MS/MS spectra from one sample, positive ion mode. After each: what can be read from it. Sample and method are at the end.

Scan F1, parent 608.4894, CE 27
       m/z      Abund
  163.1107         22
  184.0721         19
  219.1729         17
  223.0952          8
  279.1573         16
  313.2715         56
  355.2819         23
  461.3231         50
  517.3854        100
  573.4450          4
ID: Ion formula C36H66NO6+; adduct and structure open. Likely class: Glycerolipids. Retention 9.8 min.
Annotated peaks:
  163.1107: C11H15O+
  184.0721: C9H12O4+•
  219.1729: C15H23O+
  223.0952: C12H15O4+
  279.1573: C16H23O4+
  313.2715: C19H37O3+
  355.2819: C21H39O4+

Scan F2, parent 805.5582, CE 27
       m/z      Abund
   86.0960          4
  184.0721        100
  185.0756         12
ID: [M+H]+ of PC 38:7, C46H78NO8P. What was isolated is the M+1 isotope of that ion. Retention 9.7 min.

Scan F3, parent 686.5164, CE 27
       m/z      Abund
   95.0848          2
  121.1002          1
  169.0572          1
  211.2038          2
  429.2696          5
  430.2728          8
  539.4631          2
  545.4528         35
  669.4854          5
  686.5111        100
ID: C39H70N2NaO6+; most likely C39H70N2O6 as [M+Na]+. No structure assigned. What was isolated is the M+1 isotope of that ion. Retention 9.7 min.

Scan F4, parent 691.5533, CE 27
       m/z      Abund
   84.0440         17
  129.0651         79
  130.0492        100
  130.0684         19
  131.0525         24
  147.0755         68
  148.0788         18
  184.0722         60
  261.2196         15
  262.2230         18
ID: Fragments with one fitting formula: 147.0755 C5H11N2O3+, 130.0492 C5H8NO3+, 129.0651 C5H9N2O2+, 84.0440 C4H6NO+. Commonly read as 84.0440 (glutamate or glutamine fragment), though other structures fit. Retention 9.7 min.

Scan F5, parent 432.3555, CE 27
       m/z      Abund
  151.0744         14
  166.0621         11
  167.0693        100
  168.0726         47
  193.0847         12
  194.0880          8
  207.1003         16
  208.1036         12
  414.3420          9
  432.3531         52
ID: C28H47O3+; most likely C28H46O3 as [M+H]+. No structure assigned. What was isolated is the M+1 isotope of that ion. Retention 9.8 min.

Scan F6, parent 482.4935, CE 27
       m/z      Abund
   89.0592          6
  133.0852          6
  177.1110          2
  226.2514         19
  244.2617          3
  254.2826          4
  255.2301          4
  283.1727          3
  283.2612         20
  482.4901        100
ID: Fragments with one fitting formula: 133.0852 C6H13O3+, 89.0592 C4H9O2+. Commonly read as 133.0852 (polyethylene glycol unit), 89.0592 (polyethylene glycol unit), though other structures fit. Retention 9.7 min.

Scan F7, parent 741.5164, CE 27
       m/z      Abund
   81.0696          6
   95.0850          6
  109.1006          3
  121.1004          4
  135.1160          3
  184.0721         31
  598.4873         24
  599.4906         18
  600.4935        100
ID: Tentative composition C38H75N2NaO8P+. This ion alone may not settle the call. Retention 9.8 min.
Annotated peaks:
  81.0696: C6H9+
  95.0850: C7H11+
  600.4935: C36H67NNaO4+ (C2H8NO4P lost)

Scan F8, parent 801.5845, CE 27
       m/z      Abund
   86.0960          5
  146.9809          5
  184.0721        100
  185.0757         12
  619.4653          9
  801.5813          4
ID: Tentative composition C44H83NO9P+. Likely class: Glycerophospholipids. What was isolated is the M+1 isotope of that ion. Retention 9.9 min.

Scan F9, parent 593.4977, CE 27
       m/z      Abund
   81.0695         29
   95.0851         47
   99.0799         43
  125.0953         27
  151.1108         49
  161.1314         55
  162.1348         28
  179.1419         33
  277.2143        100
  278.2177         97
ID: Fragments with one fitting formula: 161.1314 C12H17+, 151.1108 C10H15O+, 125.0953 C8H13O+, 99.0799 C6H11O+, 95.0851 C7H11+, 81.0695 C6H9+. Retention 9.8 min.

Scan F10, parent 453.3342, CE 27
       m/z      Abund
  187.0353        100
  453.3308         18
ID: C28H46NaO3+; most likely C28H46O3 as [M+Na]+. No structure assigned. This ion alone may not settle the call. Retention 9.8 min.
Annotated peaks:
  187.0353: C9H8NaO3+
  453.3308: precursor

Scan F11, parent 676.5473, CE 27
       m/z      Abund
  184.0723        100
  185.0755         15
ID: [M+H]+ of SM 32:1;O2, C37H75N2O6P. What was isolated is the M+1 isotope of that ion. Retention 9.9 min.

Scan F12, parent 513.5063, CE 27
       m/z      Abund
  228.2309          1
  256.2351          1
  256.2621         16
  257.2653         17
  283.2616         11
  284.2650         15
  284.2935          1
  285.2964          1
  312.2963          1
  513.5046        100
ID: Ion formula C32H66NO3+; adduct and structure open. What was isolated is the M+1 isotope of that ion. Retention 9.8 min.

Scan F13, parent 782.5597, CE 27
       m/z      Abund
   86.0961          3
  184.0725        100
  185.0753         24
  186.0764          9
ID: Probably PC 36:5, C44H78NO8P, as [M+H]+. What was isolated is the M+2 isotope of that ion. Retention 9.9 min.

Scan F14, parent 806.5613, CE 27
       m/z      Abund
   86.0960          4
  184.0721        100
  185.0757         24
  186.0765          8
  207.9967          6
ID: Probably PC 38:7, C46H78NO8P, as [M+H]+. What was isolated is the M+2 isotope of that ion. Retention 9.7 min.

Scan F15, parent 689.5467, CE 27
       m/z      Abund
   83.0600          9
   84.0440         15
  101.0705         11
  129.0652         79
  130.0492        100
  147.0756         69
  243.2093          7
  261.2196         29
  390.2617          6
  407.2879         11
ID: C41H73N2O6+; most likely C41H72N2O6 as [M+H]+. No structure assigned. Likely class: Carboxylic acids and derivatives. Retention 9.7 min.
Structure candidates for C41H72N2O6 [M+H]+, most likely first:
  0.07 CCCCCCCCC=CCCCCCCCC(=O)OC(C)CCCC=CCC=CCCCCCCCC(=O)NC(CCC(N)=O)C(=O)O (in silico)
  0.05 CCCCCC=CCC=CC(CCCCCCC(=O)NC(CCC(N)=O)C(=O)O)OC(=O)CCCCCCCC=CCCCCCCCC (in silico)
  0.88 none of these
Annotated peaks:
  83.0600: C4H7N2+
  84.0440: C4H6NO+
  101.0705: C4H9N2O+
  129.0652: C5H9N2O2+
  130.0492: C5H8NO3+
  147.0756: C5H11N2O3+
  243.2093: C18H27+
  261.2196: C18H29O+
  390.2617: C23H36NO4+
  407.2879: C23H39N2O4+

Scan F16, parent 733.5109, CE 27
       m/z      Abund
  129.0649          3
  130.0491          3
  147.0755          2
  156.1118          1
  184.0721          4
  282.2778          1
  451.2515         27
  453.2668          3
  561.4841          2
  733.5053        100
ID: Fragments with one fitting formula: 147.0755 C5H11N2O3+, 130.0491 C5H8NO3+, 129.0649 C5H9N2O2+. Retention 9.7 min.

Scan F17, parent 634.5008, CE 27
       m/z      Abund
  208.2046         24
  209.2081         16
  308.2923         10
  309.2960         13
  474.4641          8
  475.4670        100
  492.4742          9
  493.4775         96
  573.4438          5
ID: Ion formula C34H70N2O6P+; adduct and structure open. What was isolated is the M+1 isotope of that ion. Retention 9.8 min.

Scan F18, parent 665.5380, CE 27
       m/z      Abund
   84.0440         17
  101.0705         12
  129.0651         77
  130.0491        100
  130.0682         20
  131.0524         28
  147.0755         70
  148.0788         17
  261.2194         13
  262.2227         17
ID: Tentative composition C39H71N2O6+. What was isolated is the M+2 isotope of that ion. Retention 9.7 min.

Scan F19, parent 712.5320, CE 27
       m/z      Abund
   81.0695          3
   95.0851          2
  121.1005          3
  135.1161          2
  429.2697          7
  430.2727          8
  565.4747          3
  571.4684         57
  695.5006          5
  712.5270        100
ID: C41H72N2NaO6+; most likely C41H72N2O6 as [M+Na]+. No structure assigned. What was isolated is the M+1 isotope of that ion. Retention 9.7 min.

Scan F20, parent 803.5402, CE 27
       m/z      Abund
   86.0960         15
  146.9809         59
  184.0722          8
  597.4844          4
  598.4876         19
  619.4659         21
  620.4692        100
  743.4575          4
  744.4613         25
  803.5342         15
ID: [M+Na]+ of PC 36:5, C44H78NO8P. What was isolated is the M+1 isotope of that ion. Retention 9.9 min.

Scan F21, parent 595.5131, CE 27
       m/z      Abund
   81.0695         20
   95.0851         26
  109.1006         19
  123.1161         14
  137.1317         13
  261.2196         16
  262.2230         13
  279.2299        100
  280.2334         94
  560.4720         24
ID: C36H68NO5+; most likely C36H64O5 as [M+NH4]+. No structure assigned. What was isolated is the M+1 isotope of that ion. Retention 9.6 min.

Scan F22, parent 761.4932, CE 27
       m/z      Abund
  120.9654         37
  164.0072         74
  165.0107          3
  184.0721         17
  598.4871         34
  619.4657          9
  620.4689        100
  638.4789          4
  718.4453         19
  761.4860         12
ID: Ion formula C41H72NNaO8P+; adduct and structure open. What was isolated is the M+1 isotope of that ion. Retention 9.8 min.

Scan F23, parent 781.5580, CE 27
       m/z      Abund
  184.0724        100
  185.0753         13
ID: [M+H]+ of PC 36:5, C44H78NO8P. What was isolated is the M+1 isotope of that ion. Retention 9.8 min.

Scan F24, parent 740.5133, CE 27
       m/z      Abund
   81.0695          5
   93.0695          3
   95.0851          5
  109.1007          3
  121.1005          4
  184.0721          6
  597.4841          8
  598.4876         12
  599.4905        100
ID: Tentative composition C41H73NO8P+. Likely class: Glycerophospholipids. What was isolated is the M+2 isotope of that ion. Retention 9.8 min.

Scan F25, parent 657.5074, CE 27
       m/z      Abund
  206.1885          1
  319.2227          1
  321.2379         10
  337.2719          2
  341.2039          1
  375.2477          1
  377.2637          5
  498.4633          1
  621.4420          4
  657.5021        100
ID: C39H70NaO6+; most likely C39H70O6 as [M+Na]+. No structure assigned. Retention 9.7 min.
Annotated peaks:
  319.2227: C18H32NaO3+
  321.2379: C18H34NaO3+
  337.2719: C21H37O3+
  375.2477: C21H36NaO4+
  377.2637: C21H38NaO4+
  657.5021: precursor

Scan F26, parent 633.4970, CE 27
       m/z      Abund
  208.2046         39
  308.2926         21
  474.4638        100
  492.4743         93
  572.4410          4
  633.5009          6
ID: Probably PE-Cer 32:1;O2, C34H69N2O6P, as [M+H]+. Retention 9.8 min.
Annotated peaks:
  208.2046: C14H26N+
  308.2926: C20H38NO+
  474.4638: C32H60NO+ (C2H10NO5P lost)
  492.4743: C32H62NO2+ (C2H8NO4P lost)
  572.4410: C32H63NO5P+ (C2H7NO lost)

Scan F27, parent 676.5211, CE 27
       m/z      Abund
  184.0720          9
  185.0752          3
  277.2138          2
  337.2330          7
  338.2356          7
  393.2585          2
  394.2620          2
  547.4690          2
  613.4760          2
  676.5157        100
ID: Unassigned. Retention 9.7 min.

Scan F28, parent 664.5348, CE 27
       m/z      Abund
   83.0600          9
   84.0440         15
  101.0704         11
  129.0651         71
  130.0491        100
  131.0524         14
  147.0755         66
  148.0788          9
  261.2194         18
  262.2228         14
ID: C39H71N2O6+; most likely C39H70N2O6 as [M+H]+. No structure assigned. Likely class: Carboxylic acids and derivatives. What was isolated is the M+1 isotope of that ion. Retention 9.8 min.

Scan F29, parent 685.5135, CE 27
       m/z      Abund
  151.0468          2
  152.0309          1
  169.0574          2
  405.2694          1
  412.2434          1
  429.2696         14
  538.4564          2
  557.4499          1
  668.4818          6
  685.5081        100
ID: C39H70N2NaO6+; most likely C39H70N2O6 as [M+Na]+. No structure assigned. Likely class: Carboxylic acids and derivatives. Retention 9.8 min.
Structure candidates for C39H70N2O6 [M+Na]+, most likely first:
  0.11 CCCCCC=CCC=CC(CCCCCCC(=O)NC(CCC(N)=O)C(=O)O)OC(=O)CCCCCCCCCCCCCCC (in silico)
  0.89 none of these
Annotated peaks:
  151.0468: C5H8N2NaO2+
  152.0309: C5H7NNaO3+
  169.0574: C5H10N2NaO3+
  405.2694: C21H38N2NaO4+
  412.2434: C23H35NNaO4+
  429.2696: C23H38N2NaO4+
  538.4564: C34H61NNaO2+ (C5H9NO4 lost)
  668.4818: C39H67NNaO6+ (NH3 lost)
  685.5081: precursor

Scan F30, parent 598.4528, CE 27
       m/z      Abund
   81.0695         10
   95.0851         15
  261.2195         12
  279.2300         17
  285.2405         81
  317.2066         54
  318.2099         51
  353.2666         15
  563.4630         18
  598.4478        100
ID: Fragments with one fitting formula: 95.0851 C7H11+, 81.0695 C6H9+. Retention 9.9 min.

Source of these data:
Sample origin: Helicoverpa armigera
MS platform: Thermo Fusion Tribrid Orbitrap
Time: mid response (12-24 h)
Medium: artificial diet
Method: positive mode
Material: whole larvae
Treatment: artificial diet (control)
This injection: sample source: Mid
Project: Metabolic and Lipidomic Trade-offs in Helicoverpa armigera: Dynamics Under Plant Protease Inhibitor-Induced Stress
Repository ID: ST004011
